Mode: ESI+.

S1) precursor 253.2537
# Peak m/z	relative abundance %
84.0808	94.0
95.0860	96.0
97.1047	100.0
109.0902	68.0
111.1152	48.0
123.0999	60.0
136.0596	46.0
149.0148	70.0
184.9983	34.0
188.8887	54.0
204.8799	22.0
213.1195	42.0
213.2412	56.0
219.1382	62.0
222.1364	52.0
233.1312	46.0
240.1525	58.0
Low-mass fragments fit 95.0860 C7H11+. Observed at 631 s.

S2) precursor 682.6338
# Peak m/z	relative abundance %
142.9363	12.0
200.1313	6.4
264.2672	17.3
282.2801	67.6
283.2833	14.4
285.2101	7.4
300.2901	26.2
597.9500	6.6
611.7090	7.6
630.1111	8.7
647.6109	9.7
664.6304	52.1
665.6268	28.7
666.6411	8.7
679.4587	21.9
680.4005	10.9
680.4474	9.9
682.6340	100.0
Likely the lipid Cer 42:1;O4 (C42H83NO5, [M+H]+). Observed at 795 s.

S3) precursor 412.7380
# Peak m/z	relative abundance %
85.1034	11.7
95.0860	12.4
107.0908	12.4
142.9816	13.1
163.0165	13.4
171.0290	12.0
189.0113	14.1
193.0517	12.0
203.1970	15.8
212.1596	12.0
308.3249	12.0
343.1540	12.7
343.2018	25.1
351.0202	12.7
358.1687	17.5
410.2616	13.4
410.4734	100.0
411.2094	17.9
Low-mass fragments fit 171.0290 C7H7O5+, 95.0860 C7H11+. Observed at 710 s.

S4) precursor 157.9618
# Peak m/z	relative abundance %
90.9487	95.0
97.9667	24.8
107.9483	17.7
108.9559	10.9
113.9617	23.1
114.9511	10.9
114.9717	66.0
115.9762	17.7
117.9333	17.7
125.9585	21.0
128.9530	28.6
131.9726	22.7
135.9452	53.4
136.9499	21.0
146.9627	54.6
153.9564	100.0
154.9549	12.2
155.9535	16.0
Likely inorganic or metal-containing ion. (p = 0.65). Observed at 900 s.

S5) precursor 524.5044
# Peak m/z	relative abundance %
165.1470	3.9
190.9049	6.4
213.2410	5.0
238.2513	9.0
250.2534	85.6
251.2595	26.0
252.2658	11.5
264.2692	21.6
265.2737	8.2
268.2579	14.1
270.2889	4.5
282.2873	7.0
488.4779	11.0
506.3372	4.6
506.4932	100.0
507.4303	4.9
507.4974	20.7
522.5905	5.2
Best ion formula, uncertain: C33H66NO3+. The call may need more than this one scan. (p = 0.64). Observed at 795 s.
Peak assignments: 250.2534 C17H32N+; 264.2692 C18H34N+; 506.4932 C33H64NO2+ (H2O lost)

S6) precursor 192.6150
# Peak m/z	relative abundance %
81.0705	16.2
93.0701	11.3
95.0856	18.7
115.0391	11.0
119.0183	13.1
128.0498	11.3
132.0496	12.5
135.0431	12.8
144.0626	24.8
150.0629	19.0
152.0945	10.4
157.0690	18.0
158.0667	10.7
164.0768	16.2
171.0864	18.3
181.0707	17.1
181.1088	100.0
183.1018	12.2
Unassigned. Observed at 567 s.

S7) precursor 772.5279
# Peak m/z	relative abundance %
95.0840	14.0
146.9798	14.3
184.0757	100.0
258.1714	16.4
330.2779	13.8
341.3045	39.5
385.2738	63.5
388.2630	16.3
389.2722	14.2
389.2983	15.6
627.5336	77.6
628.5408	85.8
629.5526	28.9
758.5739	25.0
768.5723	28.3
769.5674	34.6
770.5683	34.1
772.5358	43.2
Best ion formula, uncertain: C45H75NO7P+. Class: Glycerophospholipids. (p = 0.59). Observed at 746 s.
Peak assignments: 184.0757 C12H10NO+; 341.3045 C21H41O3+; 385.2738 C25H37O3+; 388.2630 C27H34NO+; 389.2722 C27H35NO+•; 627.5336 C41H71O4+ (C4H4NO3P lost); 628.5408 C41H72O4+•; 772.5358 C45H75NO7P+ (precursor)

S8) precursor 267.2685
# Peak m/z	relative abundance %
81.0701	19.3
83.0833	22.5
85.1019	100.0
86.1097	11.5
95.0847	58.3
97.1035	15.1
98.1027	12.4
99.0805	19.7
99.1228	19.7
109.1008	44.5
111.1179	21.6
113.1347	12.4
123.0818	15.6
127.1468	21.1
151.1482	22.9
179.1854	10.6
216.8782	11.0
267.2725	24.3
Best ion formula, uncertain: C18H35O+. May be an in-source fragment. (p = 0.88). Observed at 658 s.
Peak assignments: 81.0701 C6H9+ (C12H26O lost); 85.1019 C6H13+ (C12H22O lost); 95.0847 C7H11+ (C11H24O lost); 99.0805 C6H11O+ (C12H24 lost); 109.1008 C8H13+ (C10H22O lost); 151.1482 C11H19+ (C7H16O lost)

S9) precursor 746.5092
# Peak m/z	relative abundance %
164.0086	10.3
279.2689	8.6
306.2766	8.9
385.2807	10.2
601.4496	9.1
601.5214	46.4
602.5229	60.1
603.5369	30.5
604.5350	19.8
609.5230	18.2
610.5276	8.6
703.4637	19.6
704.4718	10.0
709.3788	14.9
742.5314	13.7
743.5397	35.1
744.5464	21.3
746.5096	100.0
Best ion formula, uncertain: C41H74NNaO7P+. Class: Glycerophospholipids. This ion alone may not settle the call. (p = 0.86). Observed at 879 s.
Peak assignments: 164.0086 C2H8NNaO4P+; 279.2689 C19H35O+; 306.2766 C18H37NNaO+; 603.5369 C39H71O4+ (C2H3NNaO3P lost); 609.5230 C39H70NaO3+ (C2H4NO4P lost); 746.5096 C41H74NNaO7P+ (precursor)

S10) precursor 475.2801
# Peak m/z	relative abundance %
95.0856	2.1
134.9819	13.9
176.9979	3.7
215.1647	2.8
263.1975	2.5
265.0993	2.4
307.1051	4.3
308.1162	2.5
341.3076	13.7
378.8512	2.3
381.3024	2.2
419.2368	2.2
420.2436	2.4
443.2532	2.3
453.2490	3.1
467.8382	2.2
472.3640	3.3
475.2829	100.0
Losses from the precursor: CH4O to 443.2532. Low-mass fragments fit 95.0856 C7H11+. Observed at 584 s.

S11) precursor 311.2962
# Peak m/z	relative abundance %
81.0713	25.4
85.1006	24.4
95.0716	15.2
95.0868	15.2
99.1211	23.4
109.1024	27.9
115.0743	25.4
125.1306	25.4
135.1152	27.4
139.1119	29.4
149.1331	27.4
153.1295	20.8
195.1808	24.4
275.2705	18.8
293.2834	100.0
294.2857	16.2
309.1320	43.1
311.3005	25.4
Low-mass fragments fit 139.1119 C9H15O+. Observed at 666 s.

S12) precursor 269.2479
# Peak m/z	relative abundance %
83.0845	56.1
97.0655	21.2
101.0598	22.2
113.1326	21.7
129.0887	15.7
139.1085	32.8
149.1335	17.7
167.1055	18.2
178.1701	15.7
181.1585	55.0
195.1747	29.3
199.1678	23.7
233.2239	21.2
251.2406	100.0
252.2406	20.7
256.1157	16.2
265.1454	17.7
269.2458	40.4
The ion is C17H33O2+. Some main peaks are unassigned, so the spectrum may be mixed. Observed at 584 s.

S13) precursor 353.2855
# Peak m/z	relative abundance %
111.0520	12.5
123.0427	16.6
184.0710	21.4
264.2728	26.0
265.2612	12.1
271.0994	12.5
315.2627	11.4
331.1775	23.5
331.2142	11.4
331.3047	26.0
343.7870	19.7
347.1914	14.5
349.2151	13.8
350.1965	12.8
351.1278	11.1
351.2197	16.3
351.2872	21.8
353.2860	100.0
No annotation. Observed at 602 s.

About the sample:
Source: Mus musculus
MS platform: Bruker impact HD (Q-TOF)
Preparation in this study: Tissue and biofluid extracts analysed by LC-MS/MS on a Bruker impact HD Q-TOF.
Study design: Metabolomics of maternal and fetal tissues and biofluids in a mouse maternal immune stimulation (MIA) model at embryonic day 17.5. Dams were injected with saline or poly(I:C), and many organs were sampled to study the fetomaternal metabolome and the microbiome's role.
Sample metadata: treatment: saline (vehicle control); time: embryonic day 17.5; material: maternal small intestine
Title: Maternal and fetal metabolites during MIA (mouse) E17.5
